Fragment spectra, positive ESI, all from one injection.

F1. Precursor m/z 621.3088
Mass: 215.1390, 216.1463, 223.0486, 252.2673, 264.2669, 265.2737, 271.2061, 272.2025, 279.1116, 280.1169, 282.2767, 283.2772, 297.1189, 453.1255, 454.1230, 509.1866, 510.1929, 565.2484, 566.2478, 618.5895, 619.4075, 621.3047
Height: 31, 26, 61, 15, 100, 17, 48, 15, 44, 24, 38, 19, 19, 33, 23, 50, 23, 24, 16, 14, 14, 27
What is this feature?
Ion formula C33H51O7P2+; adduct and structure open. This scan alone may not settle the call. Much of the strong signal is not assigned to this ion. Retention 9.7 min.

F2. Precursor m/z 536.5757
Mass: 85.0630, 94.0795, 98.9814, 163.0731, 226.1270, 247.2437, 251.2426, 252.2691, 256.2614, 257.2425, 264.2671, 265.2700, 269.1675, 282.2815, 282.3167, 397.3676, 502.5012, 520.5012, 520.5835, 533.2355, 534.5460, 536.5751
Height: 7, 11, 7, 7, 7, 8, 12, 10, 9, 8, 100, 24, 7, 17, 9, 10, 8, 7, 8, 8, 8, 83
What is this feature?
Tentative composition C36H74NO+. Retention 9.2 min.
Fragment ions: 252.2691 C17H34N+ | 264.2671 C18H34N+ | 282.3167 C19H40N+ | 536.5751 C36H74NO+ (precursor)

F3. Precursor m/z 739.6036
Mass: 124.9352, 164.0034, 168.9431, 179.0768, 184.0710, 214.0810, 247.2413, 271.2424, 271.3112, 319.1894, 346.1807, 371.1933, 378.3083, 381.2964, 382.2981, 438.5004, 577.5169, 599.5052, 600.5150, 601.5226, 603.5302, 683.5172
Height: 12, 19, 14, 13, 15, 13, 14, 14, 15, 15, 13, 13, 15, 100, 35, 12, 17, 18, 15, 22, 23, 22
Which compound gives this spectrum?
Ion formula C42H84NaO8+; adduct and structure open. This scan alone may not settle the call. Retention 9.3 min.

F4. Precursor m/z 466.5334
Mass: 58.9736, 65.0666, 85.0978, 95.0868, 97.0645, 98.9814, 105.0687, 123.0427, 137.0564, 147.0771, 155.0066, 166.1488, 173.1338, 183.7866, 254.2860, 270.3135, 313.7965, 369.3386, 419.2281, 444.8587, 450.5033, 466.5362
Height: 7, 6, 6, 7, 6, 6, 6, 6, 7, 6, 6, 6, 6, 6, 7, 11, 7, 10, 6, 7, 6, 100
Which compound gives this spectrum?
Tentative composition C32H68N+. Retention 9.2 min.

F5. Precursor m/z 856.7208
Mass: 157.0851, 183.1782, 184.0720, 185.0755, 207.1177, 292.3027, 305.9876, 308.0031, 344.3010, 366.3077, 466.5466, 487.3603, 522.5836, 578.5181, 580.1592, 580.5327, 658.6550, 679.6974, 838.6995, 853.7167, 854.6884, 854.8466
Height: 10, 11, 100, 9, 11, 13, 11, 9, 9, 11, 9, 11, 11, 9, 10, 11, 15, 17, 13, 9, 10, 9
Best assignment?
A weak lead: PC O-42:2, C50H98NO7P, [M+H]+. This scan alone may not settle the call. Retention 9.7 min.
Fragment ions: 157.0851 C8H13O3+ | 207.1177 C16H15+ | 679.6974 C45H91O3+ | 838.6995 C50H97NO6P+

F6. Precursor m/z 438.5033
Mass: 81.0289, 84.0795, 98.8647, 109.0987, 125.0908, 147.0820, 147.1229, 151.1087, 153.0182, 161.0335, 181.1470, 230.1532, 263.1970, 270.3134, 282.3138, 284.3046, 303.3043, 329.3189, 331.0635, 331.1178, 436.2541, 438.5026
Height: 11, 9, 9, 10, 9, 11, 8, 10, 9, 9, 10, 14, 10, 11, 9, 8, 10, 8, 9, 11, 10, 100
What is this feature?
Tentative composition C30H64N+. Retention 9.3 min.

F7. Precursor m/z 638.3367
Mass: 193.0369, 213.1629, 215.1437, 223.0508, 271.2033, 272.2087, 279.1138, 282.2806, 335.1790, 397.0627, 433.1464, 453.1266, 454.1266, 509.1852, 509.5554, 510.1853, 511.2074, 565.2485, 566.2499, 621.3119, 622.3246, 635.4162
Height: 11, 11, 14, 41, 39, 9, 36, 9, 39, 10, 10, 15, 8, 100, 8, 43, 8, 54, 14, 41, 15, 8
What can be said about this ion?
Tentative composition C33H54NO7P2+. Retention 9.8 min.
Fragment ions: 193.0369 C9H7NO4+• | 213.1629 C16H21+ | 215.1437 C15H19O+ | 223.0508 C11H12O3P+ | 279.1138 C15H20O3P+ | 282.2806 C18H36NO+ | 335.1790 C26H23+ | 509.1852 C25H35O7P2+ | 565.2485 C29H43O7P2+ | 621.3119 C33H51O7P2+

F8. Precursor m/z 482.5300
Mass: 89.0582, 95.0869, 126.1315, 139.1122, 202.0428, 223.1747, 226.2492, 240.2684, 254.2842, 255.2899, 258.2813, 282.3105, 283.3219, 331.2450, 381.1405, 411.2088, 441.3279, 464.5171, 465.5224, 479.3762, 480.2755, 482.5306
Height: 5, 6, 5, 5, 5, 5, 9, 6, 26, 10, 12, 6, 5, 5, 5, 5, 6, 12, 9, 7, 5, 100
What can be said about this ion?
Ion formula C32H68NO+; adduct and structure open. This scan alone may not settle the call. Retention 9.4 min.

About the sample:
Source given for the study: Pseudomonas aeruginosa group
MS platform: maXis
This injection: health: cystic fibrosis; setting: pH 6; material: sputum culture in artificial CF medium
Title: WinCF pH Experiments
Repository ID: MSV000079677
